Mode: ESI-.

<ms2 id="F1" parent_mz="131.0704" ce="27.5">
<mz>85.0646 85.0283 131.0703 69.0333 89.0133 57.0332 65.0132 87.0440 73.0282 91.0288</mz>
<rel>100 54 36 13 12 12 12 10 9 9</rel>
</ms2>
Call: Neutral losses: CH2O2 to 85.0646, C2H6O to 85.0283. No formula scored well. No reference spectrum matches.

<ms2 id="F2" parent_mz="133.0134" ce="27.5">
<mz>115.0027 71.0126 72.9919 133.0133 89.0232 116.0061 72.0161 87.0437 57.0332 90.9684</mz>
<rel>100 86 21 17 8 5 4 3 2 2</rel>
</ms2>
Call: Neutral losses: H2O to 115.0027, C2H4O2 to 72.9919. No formula scored well. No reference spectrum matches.

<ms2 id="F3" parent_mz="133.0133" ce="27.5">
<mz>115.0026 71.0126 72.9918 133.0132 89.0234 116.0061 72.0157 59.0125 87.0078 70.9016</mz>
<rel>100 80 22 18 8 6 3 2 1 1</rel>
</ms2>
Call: Neutral losses: H2O to 115.0026, C2H4O2 to 72.9918. No formula scored well. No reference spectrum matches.

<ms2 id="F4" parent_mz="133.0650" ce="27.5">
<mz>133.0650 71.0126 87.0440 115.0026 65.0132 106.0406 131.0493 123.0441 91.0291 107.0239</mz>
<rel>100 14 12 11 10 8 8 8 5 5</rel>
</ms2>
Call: By mass alone: 106.0406 C5H4N3-. No formula scored well. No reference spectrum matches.

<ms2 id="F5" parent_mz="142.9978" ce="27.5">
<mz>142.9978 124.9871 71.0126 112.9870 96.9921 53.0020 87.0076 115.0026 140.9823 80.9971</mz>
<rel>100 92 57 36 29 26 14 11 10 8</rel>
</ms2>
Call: Neutral losses: H2O to 124.9871, CO to 115.0026, CH2O to 112.9870, CH2O2 to 96.9921. No formula scored well. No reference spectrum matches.

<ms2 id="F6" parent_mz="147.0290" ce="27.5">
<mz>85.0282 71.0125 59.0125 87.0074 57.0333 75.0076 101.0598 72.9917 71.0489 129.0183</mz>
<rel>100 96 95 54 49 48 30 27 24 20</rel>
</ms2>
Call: Composition C5H7O5-; not identified further.

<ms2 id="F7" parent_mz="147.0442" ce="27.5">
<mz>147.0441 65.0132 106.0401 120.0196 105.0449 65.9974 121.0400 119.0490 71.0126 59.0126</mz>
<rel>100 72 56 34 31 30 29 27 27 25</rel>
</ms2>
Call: Neutral losses: CO to 119.0490. No formula scored well. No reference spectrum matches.

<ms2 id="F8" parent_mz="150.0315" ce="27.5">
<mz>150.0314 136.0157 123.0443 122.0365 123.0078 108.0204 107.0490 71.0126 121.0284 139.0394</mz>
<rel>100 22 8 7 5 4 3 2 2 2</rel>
<annotation>"C6H4N3O2- precursor" "" "" "C5H4N3O- loss of CO" "C4HN3O2-•" "C4H2N3O- loss of C2H2O" "" "" "" ""</annotation>
</ms2>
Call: Ion C6H4N3O2-, likely [M-H]- of C6H5N3O2; structure open.

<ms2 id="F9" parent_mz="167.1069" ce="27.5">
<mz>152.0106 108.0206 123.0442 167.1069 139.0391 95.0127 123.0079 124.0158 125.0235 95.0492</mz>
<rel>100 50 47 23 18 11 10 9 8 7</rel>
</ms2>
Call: No formula scored well. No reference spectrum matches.

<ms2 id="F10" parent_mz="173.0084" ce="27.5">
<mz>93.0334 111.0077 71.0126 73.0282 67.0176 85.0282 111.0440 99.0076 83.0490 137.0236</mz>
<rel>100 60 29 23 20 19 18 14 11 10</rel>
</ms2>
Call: Composition C6H5O6-; not identified further.

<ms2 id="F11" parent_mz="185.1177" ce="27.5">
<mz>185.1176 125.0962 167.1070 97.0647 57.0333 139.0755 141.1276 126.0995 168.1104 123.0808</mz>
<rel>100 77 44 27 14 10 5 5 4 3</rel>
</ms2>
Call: Ion formula probably C10H17O3-.

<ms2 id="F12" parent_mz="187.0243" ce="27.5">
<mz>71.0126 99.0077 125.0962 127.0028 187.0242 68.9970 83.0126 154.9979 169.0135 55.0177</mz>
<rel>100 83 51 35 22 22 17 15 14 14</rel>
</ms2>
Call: Neutral losses: H2O to 169.0135, CH4O to 154.9979, C2H4O2 to 127.0028. No formula scored well. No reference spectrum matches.

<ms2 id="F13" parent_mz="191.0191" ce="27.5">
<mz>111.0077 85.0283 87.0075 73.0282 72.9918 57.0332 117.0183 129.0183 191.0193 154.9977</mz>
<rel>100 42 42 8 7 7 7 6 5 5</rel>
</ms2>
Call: Ion formula probably C6H7O7-. The call may need more than this one scan.

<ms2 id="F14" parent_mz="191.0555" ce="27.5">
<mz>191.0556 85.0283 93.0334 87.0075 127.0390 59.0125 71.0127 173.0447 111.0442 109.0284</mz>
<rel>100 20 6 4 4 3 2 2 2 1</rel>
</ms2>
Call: Ion formula probably C7H11O6-. The call may need more than this one scan.

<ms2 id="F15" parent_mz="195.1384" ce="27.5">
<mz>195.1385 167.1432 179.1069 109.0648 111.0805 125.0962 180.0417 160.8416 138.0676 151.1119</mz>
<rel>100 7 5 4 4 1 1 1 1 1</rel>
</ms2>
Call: Neutral losses: CO to 167.1432. By mass alone: 138.0676 C6H8N3O-. No formula scored well. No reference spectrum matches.

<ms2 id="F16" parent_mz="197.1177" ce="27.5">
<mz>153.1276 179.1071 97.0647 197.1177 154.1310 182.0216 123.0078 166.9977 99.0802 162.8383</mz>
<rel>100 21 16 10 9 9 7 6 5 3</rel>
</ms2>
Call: Ion formula probably C11H17O3-. The call may need more than this one scan.

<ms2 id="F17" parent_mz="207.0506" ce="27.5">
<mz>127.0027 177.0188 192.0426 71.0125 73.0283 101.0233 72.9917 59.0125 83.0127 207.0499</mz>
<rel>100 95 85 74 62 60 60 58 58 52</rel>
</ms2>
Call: Composition C7H11O7-; not identified further.

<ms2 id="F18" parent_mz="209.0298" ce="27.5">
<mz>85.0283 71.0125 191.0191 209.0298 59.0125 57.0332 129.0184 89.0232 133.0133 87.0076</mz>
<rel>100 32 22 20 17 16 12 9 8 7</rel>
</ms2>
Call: Ion formula probably C6H9O8-. The call may need more than this one scan.

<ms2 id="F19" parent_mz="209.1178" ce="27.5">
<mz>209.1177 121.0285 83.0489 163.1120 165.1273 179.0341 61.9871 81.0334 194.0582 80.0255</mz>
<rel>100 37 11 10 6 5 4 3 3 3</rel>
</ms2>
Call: Neutral losses: CO2 to 165.1273, CH2O2 to 163.1120. No formula scored well. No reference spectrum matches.

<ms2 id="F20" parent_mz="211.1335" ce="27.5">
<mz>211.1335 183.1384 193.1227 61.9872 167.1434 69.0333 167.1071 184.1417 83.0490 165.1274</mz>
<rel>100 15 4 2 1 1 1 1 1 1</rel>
<annotation>"C12H19O3- precursor" "C11H19O2- loss of CO" "C12H17O2- loss of H2O" "" "C11H19O- loss of CO2" "" "C10H15O2- loss of C2H4O" "" "" ""</annotation>
</ms2>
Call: Ion formula probably C12H19O3-. The call may need more than this one scan.

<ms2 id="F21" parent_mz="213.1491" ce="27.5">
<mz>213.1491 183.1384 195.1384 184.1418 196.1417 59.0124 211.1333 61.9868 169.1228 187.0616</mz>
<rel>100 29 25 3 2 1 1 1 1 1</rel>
<annotation>"C12H21O3- precursor" "C11H19O2- loss of CH2O" "C12H19O2- loss of H2O" "" "" "" "" "" "" ""</annotation>
</ms2>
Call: Ion C12H21O3-, likely [M-H]- of C12H22O3; structure open.

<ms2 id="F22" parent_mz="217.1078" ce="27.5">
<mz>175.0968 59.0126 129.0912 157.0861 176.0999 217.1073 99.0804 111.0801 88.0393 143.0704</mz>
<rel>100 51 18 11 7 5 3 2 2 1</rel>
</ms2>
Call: Neutral losses: C2H2O to 175.0968, C2H4O2 to 157.0861. No formula scored well. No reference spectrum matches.

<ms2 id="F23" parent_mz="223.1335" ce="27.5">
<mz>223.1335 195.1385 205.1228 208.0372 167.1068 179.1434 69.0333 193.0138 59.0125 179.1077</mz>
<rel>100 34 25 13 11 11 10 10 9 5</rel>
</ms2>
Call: Neutral losses: H2O to 205.1228, CO to 195.1385, CO2 to 179.1434. No formula scored well. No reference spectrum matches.

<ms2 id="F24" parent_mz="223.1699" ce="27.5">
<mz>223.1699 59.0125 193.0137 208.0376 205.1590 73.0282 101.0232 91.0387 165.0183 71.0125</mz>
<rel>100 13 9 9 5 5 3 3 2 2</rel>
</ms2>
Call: Neutral losses: H2O to 205.1590. No formula scored well. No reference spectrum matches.

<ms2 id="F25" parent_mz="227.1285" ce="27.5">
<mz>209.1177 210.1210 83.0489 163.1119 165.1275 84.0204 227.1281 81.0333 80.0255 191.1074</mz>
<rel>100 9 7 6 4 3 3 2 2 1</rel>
<annotation>"C12H17O3- loss of H2O" "" "" "" "" "" "C12H19O4- precursor" "" "" ""</annotation>
</ms2>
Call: Ion formula probably C12H19O4-. The call may need more than this one scan.

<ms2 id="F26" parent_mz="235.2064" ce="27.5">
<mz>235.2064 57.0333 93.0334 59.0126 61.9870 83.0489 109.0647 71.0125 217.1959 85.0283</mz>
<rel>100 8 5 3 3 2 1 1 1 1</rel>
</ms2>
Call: Ion formula probably C16H27O-.

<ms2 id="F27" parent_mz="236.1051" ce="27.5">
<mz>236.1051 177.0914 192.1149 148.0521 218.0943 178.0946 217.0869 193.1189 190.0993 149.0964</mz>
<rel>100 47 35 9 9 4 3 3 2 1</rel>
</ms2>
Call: Neutral losses: H2O to 218.0943, CO2 to 192.1149. No formula scored well. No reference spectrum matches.

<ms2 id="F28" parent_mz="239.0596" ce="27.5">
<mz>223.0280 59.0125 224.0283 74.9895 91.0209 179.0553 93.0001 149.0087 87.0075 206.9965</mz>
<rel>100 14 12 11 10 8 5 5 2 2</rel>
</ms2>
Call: Ranked ion formulas (unconfirmed): C8H15O6S- (35% of fragment height). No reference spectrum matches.

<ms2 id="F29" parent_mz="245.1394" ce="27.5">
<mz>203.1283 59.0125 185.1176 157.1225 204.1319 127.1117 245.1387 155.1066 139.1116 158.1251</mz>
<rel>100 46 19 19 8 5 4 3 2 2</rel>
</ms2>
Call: Neutral losses: C2H2O to 203.1283, C2H4O2 to 185.1176. No formula scored well. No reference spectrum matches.

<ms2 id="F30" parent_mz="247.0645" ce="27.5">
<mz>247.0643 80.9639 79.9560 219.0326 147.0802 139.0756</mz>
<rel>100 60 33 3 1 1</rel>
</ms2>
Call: Composition C10H15O5S-; not identified further.

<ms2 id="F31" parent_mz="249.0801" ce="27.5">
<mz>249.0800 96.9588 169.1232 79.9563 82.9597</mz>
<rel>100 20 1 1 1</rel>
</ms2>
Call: Ion formula probably C10H17O5S-.

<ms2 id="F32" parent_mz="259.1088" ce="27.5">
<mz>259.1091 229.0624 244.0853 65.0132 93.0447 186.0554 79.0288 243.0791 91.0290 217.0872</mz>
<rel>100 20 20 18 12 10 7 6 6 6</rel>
<annotation>"C14H15N2O3- precursor" "C12H9N2O3- loss of C2H6" "C13H12N2O3-•" "" "" "C11H8NO2- loss of C3H7NO" "" "" "" "C13H13O3- loss of CH2N2"</annotation>
</ms2>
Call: Ion formula probably C14H15N2O3-.

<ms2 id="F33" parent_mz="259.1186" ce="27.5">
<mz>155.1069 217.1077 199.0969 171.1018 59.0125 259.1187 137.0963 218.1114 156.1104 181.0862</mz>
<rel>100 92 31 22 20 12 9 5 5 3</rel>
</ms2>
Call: Neutral losses: C2H2O to 217.1077, C2H4O2 to 199.0969. No formula scored well. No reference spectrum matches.

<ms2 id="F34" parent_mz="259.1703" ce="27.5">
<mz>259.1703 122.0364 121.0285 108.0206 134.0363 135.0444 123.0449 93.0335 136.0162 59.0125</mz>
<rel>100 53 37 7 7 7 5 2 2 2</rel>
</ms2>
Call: Ion C17H23O2-, likely [M-H]- of C17H24O2; structure open.

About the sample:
Source given for the study: Cinnamomum camphora
Instrument: Q Exactive
Data set: Reference metabolome of Cinnamomum camphora, several tissues, redundant spectra removed
